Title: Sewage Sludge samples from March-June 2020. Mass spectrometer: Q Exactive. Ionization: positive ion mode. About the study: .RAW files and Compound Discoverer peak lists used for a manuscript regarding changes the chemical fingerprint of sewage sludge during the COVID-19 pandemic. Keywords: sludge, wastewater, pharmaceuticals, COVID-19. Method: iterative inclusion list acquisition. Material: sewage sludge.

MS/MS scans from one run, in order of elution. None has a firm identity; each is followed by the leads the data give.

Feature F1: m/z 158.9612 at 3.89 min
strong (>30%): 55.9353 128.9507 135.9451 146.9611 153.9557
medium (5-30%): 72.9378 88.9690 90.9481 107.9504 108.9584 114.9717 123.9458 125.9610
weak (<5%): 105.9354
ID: Reads as inorganic or metal-containing ion. Estimated probability 0.80.

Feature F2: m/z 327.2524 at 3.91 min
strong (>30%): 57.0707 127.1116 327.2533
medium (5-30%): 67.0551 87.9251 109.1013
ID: Tentative composition C19H35O4+.
Peak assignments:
- 327.2533 C19H35O4+ (precursor)
- 127.1116 C8H15O+
- 109.1013 C8H13+
- 67.0551 C5H7+
- 57.0707 C4H9+

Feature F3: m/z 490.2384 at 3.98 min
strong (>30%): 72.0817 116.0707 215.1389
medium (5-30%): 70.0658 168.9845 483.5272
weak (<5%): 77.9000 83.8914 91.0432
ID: Ion C21H36N3O10+, likely [M+H]+ of C21H35N3O10; structure open. Likely class: Carboxylic acids and derivatives. Estimated probability 0.71.
Peak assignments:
- 215.1389 C10H19N2O3+
- 116.0707 C5H10NO2+
- 72.0817 C4H10N+
- 70.0658 C4H8N+

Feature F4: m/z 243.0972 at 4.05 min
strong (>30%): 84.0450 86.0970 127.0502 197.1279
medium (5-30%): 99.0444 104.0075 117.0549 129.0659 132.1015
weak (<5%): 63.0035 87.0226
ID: [M+H]+ of C10H14N2O5, probably Thymidine, Cc1cn(C2CC(O)C(CO)O2)c(=O)[nH]c1=O. Likely class: Pyrimidine nucleosides. Estimated probability 0.75.
Candidates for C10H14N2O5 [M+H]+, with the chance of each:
- Thymidine, Cc1cn(C2CC(O)C(CO)O2)c(=O)[nH]c1=O, p=75%
- CC=C1C(=O)NC(=O)N1C1CC(O)C(CO)O1, p=4%
- not listed, p=21%
Peak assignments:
- 129.0659 C5H9N2O2+
- 127.0502 C5H7N2O2+
- 117.0549 C5H9O3+
- 99.0444 C5H7O2+
- 86.0970 C5H12N+
- 84.0450 C4H6NO+

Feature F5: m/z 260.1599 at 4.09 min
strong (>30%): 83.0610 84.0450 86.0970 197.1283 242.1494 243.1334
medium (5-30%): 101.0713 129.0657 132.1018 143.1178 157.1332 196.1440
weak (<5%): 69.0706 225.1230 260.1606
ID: Ion C11H22N3O4+, likely [M+H]+ of C11H21N3O4; structure open. Likely class: Carboxylic acids and derivatives. Estimated probability 1.00.
Candidates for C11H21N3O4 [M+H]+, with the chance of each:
- Gln-Ile, CCC(C)C(NC(=O)C(N)CCC(N)=O)C(=O)O, p=10%
- Gln-Leu, CC(C)CC(NC(=O)C(N)CCC(N)=O)C(=O)O, p=6%
- not listed, p=84%
Peak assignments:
- 260.1606 C11H22N3O4+ (precursor)
- 197.1283 C10H17N2O2+ (CH5NO2 lost)
- 196.1440 C10H18N3O+ (CH2O2 + H2O lost)
- 157.1332 C8H17N2O+
- 143.1178 C7H15N2O+
- 132.1018 C6H14NO2+
- 129.0657 C5H9N2O2+
- 101.0713 C4H9N2O+
- 86.0970 C5H12N+
- 84.0450 C4H6NO+
- 83.0610 C4H7N2+
- 69.0706 C5H9+

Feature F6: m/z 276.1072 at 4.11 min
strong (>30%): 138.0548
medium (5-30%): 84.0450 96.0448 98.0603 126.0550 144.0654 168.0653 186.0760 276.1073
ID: Likely N-Acetylmuramic Acid, CC(=O)NC1C(O)OC(CO)C(O)C1OC(C)C(=O)O or a close isomer (C11H19NO8, [M+H-H2O]+). Likely class: Organooxygen compounds. Estimated probability 0.82.
Candidates, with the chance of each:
- N-Acetylmuramic Acid, CC(=O)NC1C(O)OC(CO)C(O)C1OC(C)C(=O)O as [M+H-H2O]+, p=39%
- CC(O)=NC1C2OCC(O2)C(O)C1OC(C)C(=O)O as [M+H]+, p=13%
- not listed, p=48%
Peak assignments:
- 276.1073 C11H18NO7+ (precursor)
- 186.0760 C8H12NO4+ (C3H6O3 lost)
- 168.0653 C8H10NO3+
- 144.0654 C6H10NO3+
- 138.0548 C7H8NO2+
- 126.0550 C6H8NO2+
- 98.0603 C5H8NO+
- 96.0448 C5H6NO+
- 84.0450 C4H6NO+

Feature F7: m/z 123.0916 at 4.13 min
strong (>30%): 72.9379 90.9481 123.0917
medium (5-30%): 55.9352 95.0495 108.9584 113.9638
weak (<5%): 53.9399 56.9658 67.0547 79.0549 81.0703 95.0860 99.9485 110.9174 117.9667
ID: Tentative composition C7H11N2+. This spectrum alone may not be enough to confirm it.

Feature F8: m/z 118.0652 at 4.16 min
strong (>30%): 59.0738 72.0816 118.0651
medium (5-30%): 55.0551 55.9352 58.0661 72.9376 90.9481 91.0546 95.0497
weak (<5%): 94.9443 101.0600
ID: Ion formula C8H8N+; adduct and structure open.

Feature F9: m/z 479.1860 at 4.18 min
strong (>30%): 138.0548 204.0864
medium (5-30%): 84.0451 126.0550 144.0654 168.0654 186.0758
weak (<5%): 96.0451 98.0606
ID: Likely (NAG)(NAM)-None, CC(=O)NC1C(OC2C(CO)OC(O)C(NC(C)=O)C2OC(C)C(=O)O)OC(CO)C(O)C1O or a close isomer (C19H32N2O13, [M+H-H2O]+). Likely class: Organooxygen compounds. Estimated probability 0.82.
Candidates, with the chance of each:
- (NAG)(NAM)-None, CC(=O)NC1C(OC2C(CO)OC(O)C(NC(C)=O)C2OC(C)C(=O)O)OC(CO)C(O)C1O as [M+H-H2O]+, p=48%
- (NAG)(anNAM)-None, CC(=O)NC1C(OC2C3COC(O3)C(NC(C)=O)C2OC(C)C(=O)O)OC(CO)C(O)C1O as [M+H]+, p=7%
- beta-MurNAc-(1->4)-GlcpNAc, CC(=O)NC1C(O)OC(CO)C(OC2OC(CO)C(O)C(OC(C)C(=O)O)C2NC(C)=O)C1O as [M+H-H2O]+, p=7%
- CC(=O)NC1C(OC(=O)C(C)OC2C(O)C(CO)OC(O)C2NC(C)=O)OC(CO)C(O)C1O as [M+H-H2O]+, p=3%
- not listed, p=35%
Peak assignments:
- 204.0864 C8H14NO5+
- 186.0758 C8H12NO4+
- 168.0654 C8H10NO3+
- 144.0654 C6H10NO3+
- 138.0548 C7H8NO2+
- 126.0550 C6H8NO2+
- 98.0606 C5H8NO+
- 96.0451 C5H6NO+
- 84.0451 C4H6NO+

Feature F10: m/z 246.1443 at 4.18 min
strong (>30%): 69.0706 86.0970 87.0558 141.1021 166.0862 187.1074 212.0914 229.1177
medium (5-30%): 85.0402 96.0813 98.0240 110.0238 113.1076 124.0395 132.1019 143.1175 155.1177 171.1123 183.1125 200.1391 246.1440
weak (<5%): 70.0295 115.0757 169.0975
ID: Ion C10H20N3O4+, likely [M+H]+ of C10H19N3O4; structure open. Likely class: Carboxylic acids and derivatives. Estimated probability 1.00.
Candidates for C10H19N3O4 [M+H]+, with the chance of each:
- Asparaginyl-Isoleucine, CCC(C)C(NC(=O)C(N)CC(N)=O)C(=O)O, p=18%
- Asn-Leu, CC(C)CC(NC(=O)C(N)CC(N)=O)C(=O)O, p=4%
- not listed, p=78%
Peak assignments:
- 246.1440 C10H20N3O4+ (precursor)
- 200.1391 C9H18N3O2+ (CH2O2 lost)
- 187.1074 C8H15N2O3+ (C2H5NO lost)
- 183.1125 C9H15N2O2+ (CH5NO2 lost)
- 169.0975 C8H13N2O2+ (C2H7NO2 lost)
- 166.0862 C9H12NO2+ (CH8N2O2 lost)
- 155.1177 C8H15N2O+ (C2H5NO3 lost)
- 143.1175 C7H15N2O+
- 141.1021 C7H13N2O+
- 132.1019 C6H14NO2+
- 124.0395 C6H6NO2+
- 115.0757 C6H11O2+
- 113.1076 C6H13N2+
- 110.0238 C5H4NO2+
- 98.0240 C4H4NO2+
- 96.0813 C6H10N+
- 87.0558 C3H7N2O+
- 86.0970 C5H12N+
- 85.0402 C3H5N2O+
- 70.0295 C3H4NO+
- 69.0706 C5H9+

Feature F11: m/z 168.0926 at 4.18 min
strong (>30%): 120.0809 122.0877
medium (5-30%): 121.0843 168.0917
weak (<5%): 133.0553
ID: Precursor loses CH2O2 to 122.0877. No formula scored well. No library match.

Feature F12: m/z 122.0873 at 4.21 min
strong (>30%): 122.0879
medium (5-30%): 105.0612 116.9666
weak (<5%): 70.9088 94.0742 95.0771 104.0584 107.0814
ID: Precursor loses NH3 to 105.0612, HCN to 95.0771. No formula scored well. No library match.

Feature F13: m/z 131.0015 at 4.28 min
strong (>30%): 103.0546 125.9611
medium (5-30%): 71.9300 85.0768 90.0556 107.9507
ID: No formula scored well. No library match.

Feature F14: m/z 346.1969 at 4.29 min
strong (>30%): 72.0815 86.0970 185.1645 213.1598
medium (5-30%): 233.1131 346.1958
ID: Ion C15H28N3O6+, likely [M+H]+ of C15H27N3O6; structure open. Likely class: Polypeptides. Estimated probability 0.98.
Candidates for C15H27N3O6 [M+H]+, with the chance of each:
- Leu-Val-Asp, CC(C)CC(N)C(=O)NC(C(=O)NC(CC(=O)O)C(=O)O)C(C)C, p=30%
- Ile-Val-Asp, CCC(C)C(N)C(=O)NC(C(=O)NC(CC(=O)O)C(=O)O)C(C)C, p=10%
- not listed, p=60%
Peak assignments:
- 346.1958 C15H28N3O6+ (precursor)
- 233.1131 C9H17N2O5+
- 213.1598 C11H21N2O2+
- 185.1645 C10H21N2O+
- 86.0970 C5H12N+
- 72.0815 C4H10N+

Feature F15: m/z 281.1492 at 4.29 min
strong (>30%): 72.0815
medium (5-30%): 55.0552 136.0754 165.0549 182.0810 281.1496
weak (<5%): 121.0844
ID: Likely Val-Tyr, CC(C)C(N)C(=O)NC(Cc1ccc(O)cc1)C(=O)O or a close isomer (C14H20N2O4, [M+H]+). Likely class: Carboxylic acids and derivatives. Estimated probability 0.87.
Candidates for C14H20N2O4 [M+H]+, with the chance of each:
- Val-Tyr, CC(C)C(N)C(=O)NC(Cc1ccc(O)cc1)C(=O)O, p=87%
- not listed, p=13%
Peak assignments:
- 281.1496 C14H21N2O4+ (precursor)
- 182.0810 C9H12NO3+ (C5H9NO lost)
- 165.0549 C9H9O3+
- 136.0754 C8H10NO+
- 72.0815 C4H10N+
- 55.0552 C4H7+

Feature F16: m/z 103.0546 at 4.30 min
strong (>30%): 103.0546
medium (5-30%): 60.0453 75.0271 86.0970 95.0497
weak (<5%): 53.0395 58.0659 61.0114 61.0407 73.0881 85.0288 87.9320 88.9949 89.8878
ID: No formula scored well. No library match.

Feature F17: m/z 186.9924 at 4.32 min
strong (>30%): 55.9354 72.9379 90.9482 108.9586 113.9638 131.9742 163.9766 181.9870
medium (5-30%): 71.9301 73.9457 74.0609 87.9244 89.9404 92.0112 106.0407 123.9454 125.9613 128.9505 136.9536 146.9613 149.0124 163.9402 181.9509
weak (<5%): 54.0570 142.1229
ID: Reads as inorganic or metal-containing ion. Estimated probability 0.80.

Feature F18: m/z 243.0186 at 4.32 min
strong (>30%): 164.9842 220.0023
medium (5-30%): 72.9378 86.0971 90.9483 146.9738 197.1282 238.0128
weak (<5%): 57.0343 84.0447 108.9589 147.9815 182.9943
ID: Probably not a sample metabolite as such: iron adduct ion, FeC8H13NO4+. Estimated probability 0.53.

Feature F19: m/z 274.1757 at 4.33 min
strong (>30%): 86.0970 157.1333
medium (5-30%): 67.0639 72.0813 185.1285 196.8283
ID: Ion C12H24N3O4+, likely [M+H]+ of C12H23N3O4; structure open. Likely class: Polypeptides. Estimated probability 0.98.
Candidates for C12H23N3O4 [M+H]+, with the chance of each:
- Ile-Ala-Ala, CCC(C)C(N)C(=O)NC(C)C(=O)NC(C)C(=O)O, p=13%
- Leu-Ala-Ala, CC(C)CC(N)C(=O)NC(C)C(=O)NC(C)C(=O)O, p=7%
- Ala-Ile-Ala, CCC(C)C(NC(=O)C(C)N)C(=O)NC(C)C(=O)O, p=5%
- Ala-Leu-Ala, CC(C)CC(NC(=O)C(C)N)C(=O)NC(C)C(=O)O, p=3%
- not listed, p=72%
Peak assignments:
- 185.1285 C9H17N2O2+ (C3H7NO2 lost)
- 157.1333 C8H17N2O+
- 86.0970 C5H12N+
- 72.0813 C4H10N+
